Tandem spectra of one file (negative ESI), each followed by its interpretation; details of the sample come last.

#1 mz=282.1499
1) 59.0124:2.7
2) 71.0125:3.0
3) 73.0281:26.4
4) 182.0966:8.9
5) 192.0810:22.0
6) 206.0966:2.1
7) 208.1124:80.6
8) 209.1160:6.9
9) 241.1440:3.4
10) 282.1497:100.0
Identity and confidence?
The ion is C18H20NO2-. CE 27.5.

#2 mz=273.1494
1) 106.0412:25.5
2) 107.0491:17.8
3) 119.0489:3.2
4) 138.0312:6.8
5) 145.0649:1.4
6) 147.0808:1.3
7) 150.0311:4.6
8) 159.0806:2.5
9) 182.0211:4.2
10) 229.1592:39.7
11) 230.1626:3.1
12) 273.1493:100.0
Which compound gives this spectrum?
The ion is C17H21O3-. CE 27.5.

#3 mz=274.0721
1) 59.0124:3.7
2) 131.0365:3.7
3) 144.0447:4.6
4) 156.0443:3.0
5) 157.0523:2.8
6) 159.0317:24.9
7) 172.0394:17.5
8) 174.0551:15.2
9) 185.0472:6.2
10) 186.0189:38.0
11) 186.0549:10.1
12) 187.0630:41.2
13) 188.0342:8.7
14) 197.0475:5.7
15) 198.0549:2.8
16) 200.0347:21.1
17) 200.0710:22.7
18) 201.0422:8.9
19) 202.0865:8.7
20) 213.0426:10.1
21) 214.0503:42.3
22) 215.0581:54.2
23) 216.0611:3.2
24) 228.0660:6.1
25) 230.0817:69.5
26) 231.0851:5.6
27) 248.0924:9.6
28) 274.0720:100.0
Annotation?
The ion is C14H12NO5-. CE 27.5.

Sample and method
Study organism: Citrus trifoliata
Mass spectrometer: Q Exactive
Dataset: Reference metabolome of Citrus trifoliata, several tissues, redundant spectra removed
